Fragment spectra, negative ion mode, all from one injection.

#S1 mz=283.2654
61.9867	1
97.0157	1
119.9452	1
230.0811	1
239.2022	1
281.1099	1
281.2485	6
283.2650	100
Ion formula C18H35O2-; adduct and structure open. It comes off at 740 s. Collision energy 24.

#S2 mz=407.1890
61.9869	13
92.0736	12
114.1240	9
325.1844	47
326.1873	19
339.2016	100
Tentative composition C20H32NaO5S-. Another ion of the same compound would help confirm this. It comes off at 740 s. Collision energy 24.

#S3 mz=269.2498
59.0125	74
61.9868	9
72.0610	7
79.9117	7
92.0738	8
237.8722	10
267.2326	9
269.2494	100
Ion formula C17H33O2-; adduct and structure open. The spectrum may be mixed. It comes off at 740 s. Collision energy 24.

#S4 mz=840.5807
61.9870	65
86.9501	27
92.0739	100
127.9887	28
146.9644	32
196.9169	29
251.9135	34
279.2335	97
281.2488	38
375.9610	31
Tentative composition C46H83NO10P-. It comes off at 740 s. Collision energy 24.

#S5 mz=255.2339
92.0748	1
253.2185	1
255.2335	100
Tentative composition C16H31O2-. Possibly formed in the source. It comes off at 741 s. Collision energy 24.

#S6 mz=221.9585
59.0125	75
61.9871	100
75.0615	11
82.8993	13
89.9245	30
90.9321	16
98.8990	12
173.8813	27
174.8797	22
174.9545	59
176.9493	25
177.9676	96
Likely inorganic or metal-containing ion. It comes off at 742 s. Collision energy 24.

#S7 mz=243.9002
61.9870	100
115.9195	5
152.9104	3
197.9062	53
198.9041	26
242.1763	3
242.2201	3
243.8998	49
Likely inorganic or metal-containing ion. It comes off at 743 s. Collision energy 24.

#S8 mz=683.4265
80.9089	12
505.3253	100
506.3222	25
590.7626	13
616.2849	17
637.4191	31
Precursor loses CH2O2 to 637.4191. Formula candidates: C34H59N4O10- 0.30. It comes off at 744 s. Collision energy 24.

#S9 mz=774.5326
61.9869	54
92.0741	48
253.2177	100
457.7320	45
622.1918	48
Tentative composition C41H77NO10P-. Some main peaks are unassigned, so the spectrum may be mixed. It comes off at 744 s. Collision energy 24.

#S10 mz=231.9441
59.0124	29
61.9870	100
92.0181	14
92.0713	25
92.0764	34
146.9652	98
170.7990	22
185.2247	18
Likely inorganic or metal-containing ion. It comes off at 744 s. Collision energy 24.

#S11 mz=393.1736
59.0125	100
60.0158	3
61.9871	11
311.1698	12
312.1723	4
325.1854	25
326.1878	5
Tentative composition C19H30NaO5S-. Another ion of the same compound would help confirm this. It comes off at 744 s. Collision energy 24.

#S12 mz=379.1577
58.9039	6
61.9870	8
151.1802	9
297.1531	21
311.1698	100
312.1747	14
Likely formula C17H28O3S ([M-H+HCOONa]-, ion C18H28NaO5S-). Another ion of the same compound would help confirm this. It comes off at 745 s. Collision energy 24.

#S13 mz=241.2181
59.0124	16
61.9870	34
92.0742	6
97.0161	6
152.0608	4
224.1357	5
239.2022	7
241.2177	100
Tentative composition C15H29O2-. Possibly formed in the source. It comes off at 745 s. Collision energy 24.

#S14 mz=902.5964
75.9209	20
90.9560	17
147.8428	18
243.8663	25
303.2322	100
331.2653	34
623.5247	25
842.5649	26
Probably PC 42:8, C50H84NO8P, as [M+HCOO]-. It comes off at 746 s. Collision energy 24.

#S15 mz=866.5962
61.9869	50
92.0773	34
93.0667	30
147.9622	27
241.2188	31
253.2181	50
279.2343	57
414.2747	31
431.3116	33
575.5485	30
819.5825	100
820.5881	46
Tentative composition C48H85NO10P-. It comes off at 747 s. Collision energy 24.

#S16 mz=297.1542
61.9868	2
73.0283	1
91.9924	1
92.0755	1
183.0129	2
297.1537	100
Ion formula C16H25O3S-; adduct and structure open. This scan alone may not settle the call. It comes off at 749 s. Collision energy 24.

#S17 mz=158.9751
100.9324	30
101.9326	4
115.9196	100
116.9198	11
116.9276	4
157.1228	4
Likely inorganic or metal-containing ion. It comes off at 749 s. Collision energy 24.

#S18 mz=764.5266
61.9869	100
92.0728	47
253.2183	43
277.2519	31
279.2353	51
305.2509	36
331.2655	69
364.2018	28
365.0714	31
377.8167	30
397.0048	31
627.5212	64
Ion formula C43H75NO8P-; adduct and structure open. This scan alone may not settle the call. It comes off at 750 s. Collision energy 24.

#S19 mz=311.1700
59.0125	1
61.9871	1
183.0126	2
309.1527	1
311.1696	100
Tentative composition C17H27O3S-. It comes off at 751 s. Collision energy 24.

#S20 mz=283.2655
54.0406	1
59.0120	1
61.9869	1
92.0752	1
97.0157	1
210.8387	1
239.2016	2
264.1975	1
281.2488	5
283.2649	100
Ion formula C18H35O2-; adduct and structure open. It comes off at 751 s. Collision energy 24.

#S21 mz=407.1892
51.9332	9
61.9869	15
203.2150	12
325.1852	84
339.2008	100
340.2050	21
Tentative composition C20H32NaO5S-. Another ion of the same compound would help confirm this. It comes off at 751 s. Collision energy 24.

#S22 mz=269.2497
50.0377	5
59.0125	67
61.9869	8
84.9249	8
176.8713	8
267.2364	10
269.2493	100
Ion formula C17H33O2-; adduct and structure open. The spectrum may be mixed. It comes off at 751 s. Collision energy 24.

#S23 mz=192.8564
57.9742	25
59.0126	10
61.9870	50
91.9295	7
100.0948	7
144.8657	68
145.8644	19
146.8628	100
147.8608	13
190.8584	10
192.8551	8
Likely inorganic or metal-containing ion. It comes off at 752 s. Collision energy 24.

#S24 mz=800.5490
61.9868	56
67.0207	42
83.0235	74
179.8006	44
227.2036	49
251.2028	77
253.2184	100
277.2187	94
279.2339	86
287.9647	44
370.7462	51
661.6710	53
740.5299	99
Ion formula C43H79NO10P-; adduct and structure open. It comes off at 752 s. Collision energy 24.

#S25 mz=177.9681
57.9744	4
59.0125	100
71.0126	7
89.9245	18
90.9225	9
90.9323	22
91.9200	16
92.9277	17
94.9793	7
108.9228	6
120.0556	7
Likely inorganic or metal-containing ion. It comes off at 752 s. Collision energy 24.

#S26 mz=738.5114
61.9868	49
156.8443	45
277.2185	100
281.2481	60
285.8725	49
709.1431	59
Tentative composition C41H73NO8P-. Some main peaks are unassigned, so the spectrum may be mixed. It comes off at 754 s. Collision energy 24.

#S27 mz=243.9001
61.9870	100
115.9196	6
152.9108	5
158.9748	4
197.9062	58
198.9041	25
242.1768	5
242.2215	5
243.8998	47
Likely inorganic or metal-containing ion. It comes off at 756 s. Collision energy 24.

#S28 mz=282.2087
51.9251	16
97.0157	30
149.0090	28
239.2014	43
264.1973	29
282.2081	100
Precursor loses H2O to 264.1973, HNCO to 239.2014. Tentative composition C16H28NO3-. It comes off at 756 s. Collision energy 24.

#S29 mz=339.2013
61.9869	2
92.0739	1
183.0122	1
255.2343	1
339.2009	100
Tentative composition C19H31O3S-. It comes off at 756 s. Collision energy 24.

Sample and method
Sample origin: Homo sapiens
Acquired on: Thermo Q Exactive Orbitrap
Study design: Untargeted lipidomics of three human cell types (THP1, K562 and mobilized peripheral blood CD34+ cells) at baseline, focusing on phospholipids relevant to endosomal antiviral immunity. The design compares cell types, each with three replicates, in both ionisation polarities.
Material: cultured cells
Strain: mobilized peripheral blood CD34+ cells
Sample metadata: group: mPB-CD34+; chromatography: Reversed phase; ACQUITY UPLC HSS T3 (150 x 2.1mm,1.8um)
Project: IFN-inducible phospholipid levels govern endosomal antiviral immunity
